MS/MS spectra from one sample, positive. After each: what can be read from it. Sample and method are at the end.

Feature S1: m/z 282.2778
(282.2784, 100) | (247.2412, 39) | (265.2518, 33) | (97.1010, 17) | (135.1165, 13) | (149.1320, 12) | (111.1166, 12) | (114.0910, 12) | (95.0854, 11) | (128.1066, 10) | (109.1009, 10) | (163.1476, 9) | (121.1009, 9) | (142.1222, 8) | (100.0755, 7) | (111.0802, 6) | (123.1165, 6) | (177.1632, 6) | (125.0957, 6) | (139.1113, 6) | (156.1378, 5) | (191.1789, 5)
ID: Tentatively the lipid FA 18:1 amide (C18H35NO, [M+H]+). tR 5386 s.
Assigned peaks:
- m/z 95.0854 C7H11+
- m/z 97.1010 C7H13+
- m/z 100.0755 C5H10NO+
- m/z 109.1009 C8H13+
- m/z 111.0802 C7H11O+
- m/z 111.1166 C8H15+
- m/z 114.0910 C6H12NO+
- m/z 121.1009 C9H13+
- m/z 123.1165 C9H15+
- m/z 125.0957 C8H13O+
- m/z 128.1066 C7H14NO+
- m/z 135.1165 C10H15+
- m/z 139.1113 C9H15O+
- m/z 142.1222 C8H16NO+
- m/z 149.1320 C11H17+
- m/z 156.1378 C9H18NO+
- m/z 247.2412 C18H31+
- m/z 265.2518 C18H33O+
- m/z 282.2784 precursor

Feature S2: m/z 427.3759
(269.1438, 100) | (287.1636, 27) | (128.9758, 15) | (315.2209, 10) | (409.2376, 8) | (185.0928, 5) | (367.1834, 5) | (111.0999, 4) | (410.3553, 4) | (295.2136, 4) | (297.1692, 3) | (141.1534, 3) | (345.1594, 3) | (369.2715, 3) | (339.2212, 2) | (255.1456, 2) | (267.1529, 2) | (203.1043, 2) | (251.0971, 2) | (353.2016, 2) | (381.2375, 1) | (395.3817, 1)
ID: Ion formula C26H51O4+; adduct and structure open. This scan alone may not settle the call. Some main peaks are unassigned, so the spectrum may be mixed. tR 5399 s.

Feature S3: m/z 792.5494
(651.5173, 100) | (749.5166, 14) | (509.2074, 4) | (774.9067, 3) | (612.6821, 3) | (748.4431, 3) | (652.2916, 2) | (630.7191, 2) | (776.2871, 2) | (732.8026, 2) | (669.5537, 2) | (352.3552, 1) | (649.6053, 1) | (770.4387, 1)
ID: Ion formula C45H79NO8P+; adduct and structure open. This scan alone may not settle the call. tR 5395 s.

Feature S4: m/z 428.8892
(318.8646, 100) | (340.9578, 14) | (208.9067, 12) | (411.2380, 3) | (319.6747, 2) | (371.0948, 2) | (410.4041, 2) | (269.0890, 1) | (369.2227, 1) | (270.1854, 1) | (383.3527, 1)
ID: Ion formula C9H16Cl6O4P+; adduct and structure open. This scan alone may not settle the call. tR 5383 s.

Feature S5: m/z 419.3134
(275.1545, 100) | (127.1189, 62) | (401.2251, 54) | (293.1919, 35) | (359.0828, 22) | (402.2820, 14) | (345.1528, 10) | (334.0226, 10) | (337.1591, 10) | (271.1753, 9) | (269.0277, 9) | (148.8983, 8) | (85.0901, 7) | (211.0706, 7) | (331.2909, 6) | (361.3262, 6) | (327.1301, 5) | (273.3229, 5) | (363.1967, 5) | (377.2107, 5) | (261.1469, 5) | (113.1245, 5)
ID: Best ion formula, uncertain: C26H43O4+. This scan alone may not settle the call. Some main peaks are unassigned, so the spectrum may be mixed. tR 5385 s.

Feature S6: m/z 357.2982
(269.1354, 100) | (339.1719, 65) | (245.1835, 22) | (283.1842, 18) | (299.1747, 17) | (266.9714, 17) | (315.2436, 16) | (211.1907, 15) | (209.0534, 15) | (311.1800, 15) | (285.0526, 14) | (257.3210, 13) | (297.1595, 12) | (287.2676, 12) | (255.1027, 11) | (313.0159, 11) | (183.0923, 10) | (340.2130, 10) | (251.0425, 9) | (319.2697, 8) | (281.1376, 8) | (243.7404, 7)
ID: Best ion formula, uncertain: C21H41O4+. This scan alone may not settle the call. Some main peaks are unassigned, so the spectrum may be mixed. tR 5396 s.

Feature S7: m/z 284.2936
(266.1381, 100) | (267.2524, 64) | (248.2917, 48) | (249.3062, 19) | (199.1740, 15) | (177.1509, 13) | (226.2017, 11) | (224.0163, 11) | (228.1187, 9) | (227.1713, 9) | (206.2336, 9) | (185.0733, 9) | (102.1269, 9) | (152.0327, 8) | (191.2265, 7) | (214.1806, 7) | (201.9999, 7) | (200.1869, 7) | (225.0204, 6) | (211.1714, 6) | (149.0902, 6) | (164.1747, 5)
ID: Best ion formula, uncertain: C18H38NO+. tR 5389 s.

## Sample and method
Source: Mus musculus
MS platform: LTQ Orbitrap Velos
Study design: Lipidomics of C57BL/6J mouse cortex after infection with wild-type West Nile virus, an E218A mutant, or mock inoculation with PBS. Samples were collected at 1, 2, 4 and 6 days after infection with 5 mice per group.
Time: 2 days
Method: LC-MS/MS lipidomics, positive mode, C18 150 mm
Treatment: mock (PBS)
Extract: MPLEx chloroform/methanol, lipid phase
Strain: C57BL/6J
Material: brain cortex
Study: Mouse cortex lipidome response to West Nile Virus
Keywords: omics, lipidomics, WNV
Repository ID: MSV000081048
